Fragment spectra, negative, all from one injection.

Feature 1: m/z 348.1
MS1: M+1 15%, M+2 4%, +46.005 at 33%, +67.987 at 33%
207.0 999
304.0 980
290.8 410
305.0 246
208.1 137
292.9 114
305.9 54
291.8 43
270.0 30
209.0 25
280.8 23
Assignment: Best ion formula, uncertain: C16H18N3O4S-. This spectrum alone may not be enough to confirm it. Elutes at 11.5 min. CE 35.

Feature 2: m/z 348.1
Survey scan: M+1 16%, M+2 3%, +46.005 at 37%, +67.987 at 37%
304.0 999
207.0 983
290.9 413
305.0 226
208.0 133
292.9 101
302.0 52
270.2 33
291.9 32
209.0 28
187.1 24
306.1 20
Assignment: Best ion formula, uncertain: C16H18N3O4S-. This spectrum alone may not be enough to confirm it. Elutes at 12.2 min. CE 35.

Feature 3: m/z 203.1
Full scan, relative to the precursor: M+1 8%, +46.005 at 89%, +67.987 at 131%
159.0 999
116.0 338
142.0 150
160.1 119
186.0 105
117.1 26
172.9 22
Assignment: Best ion formula, uncertain: C11H11N2O2-. This spectrum alone may not be enough to confirm it. Elutes at 16.9 min. CE 35.

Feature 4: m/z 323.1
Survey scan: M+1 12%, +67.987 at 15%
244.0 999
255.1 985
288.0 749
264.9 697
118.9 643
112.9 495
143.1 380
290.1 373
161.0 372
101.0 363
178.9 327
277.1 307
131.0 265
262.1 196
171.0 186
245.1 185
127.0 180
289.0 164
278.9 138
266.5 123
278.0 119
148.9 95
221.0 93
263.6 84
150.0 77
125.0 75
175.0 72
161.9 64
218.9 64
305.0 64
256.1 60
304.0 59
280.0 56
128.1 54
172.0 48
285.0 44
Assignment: Best ion formula, uncertain: C13H23O9-. This spectrum alone may not be enough to confirm it. Elutes at 17.2 min. CE 35.

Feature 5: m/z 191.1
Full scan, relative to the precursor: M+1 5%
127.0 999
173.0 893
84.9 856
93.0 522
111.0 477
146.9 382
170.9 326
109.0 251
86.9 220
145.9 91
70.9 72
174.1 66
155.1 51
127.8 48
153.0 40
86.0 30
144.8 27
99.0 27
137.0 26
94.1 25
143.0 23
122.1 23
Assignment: Best ion formula, uncertain: C7H11O6-. This spectrum alone may not be enough to confirm it. Elutes at 18.8 min. CE 35.

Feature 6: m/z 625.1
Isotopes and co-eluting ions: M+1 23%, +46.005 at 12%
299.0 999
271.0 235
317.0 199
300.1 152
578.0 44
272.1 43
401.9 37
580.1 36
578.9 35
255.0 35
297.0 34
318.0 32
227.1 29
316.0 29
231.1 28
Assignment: Best ion formula, uncertain: C27H29O17-. This spectrum alone may not be enough to confirm it. Elutes at 23.4 min. CE 35.

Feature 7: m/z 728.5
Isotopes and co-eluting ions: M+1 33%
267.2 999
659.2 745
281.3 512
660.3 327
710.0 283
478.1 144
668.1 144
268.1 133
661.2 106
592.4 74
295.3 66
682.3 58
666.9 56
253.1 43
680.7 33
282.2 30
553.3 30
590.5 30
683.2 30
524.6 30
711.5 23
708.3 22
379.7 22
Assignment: Best ion formula, uncertain: C40H75NO8P-. This spectrum alone may not be enough to confirm it. Elutes at 59.5 min. CE 35.

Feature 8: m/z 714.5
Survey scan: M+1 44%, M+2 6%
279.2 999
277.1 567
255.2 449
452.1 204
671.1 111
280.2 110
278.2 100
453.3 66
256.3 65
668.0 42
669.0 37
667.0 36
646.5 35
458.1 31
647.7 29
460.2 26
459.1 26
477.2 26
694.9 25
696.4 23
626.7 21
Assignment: Best ion formula, uncertain: C39H73NO8P-. This spectrum alone may not be enough to confirm it. (p = 0.52). Elutes at 59.8 min. CE 35.

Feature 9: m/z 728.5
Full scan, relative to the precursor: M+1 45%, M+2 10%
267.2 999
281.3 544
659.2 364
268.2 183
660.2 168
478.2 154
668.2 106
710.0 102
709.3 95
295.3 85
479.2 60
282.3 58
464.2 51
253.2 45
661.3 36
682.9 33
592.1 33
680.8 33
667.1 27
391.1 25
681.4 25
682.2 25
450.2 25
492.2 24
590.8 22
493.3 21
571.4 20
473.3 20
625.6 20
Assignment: Best ion formula, uncertain: C40H75NO8P-. This spectrum alone may not be enough to confirm it. (p = 0.67). Elutes at 62.0 min. CE 35.

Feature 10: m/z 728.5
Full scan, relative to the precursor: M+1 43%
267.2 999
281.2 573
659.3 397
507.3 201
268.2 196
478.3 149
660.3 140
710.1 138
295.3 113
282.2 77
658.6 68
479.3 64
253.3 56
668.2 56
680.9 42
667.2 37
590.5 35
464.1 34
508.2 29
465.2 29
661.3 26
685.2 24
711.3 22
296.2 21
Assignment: Best ion formula, uncertain: C40H75NO8P-. This spectrum alone may not be enough to confirm it. Elutes at 62.8 min. CE 35.

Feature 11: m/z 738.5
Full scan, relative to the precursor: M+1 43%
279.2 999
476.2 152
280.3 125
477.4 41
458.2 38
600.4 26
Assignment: Best ion formula, uncertain: C41H73NO8P-. This spectrum alone may not be enough to confirm it. (p = 0.69). Elutes at 62.8 min. CE 35.

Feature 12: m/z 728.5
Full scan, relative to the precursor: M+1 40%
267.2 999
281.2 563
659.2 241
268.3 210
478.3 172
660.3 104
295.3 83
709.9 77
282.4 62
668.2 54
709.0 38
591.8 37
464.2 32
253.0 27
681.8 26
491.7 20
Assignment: Best ion formula, uncertain: C40H75NO8P-. This spectrum alone may not be enough to confirm it. (p = 0.78). Elutes at 64.0 min. CE 35.

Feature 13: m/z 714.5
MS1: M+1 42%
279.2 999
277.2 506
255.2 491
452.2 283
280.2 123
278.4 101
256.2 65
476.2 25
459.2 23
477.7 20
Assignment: Best ion formula, uncertain: C39H73NO8P-. This spectrum alone may not be enough to confirm it. (p = 0.53). Elutes at 64.3 min. CE 35.

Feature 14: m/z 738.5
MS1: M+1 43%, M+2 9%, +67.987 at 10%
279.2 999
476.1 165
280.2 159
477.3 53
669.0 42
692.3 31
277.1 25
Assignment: Best ion formula, uncertain: C41H73NO8P-. This spectrum alone may not be enough to confirm it. Elutes at 64.7 min. CE 35.

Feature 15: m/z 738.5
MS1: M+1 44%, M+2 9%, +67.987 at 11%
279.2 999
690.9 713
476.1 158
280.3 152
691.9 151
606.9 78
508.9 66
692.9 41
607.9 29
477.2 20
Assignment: Best ion formula, uncertain: C41H73NO8P-. This spectrum alone may not be enough to confirm it. Elutes at 77.4 min. CE 35.
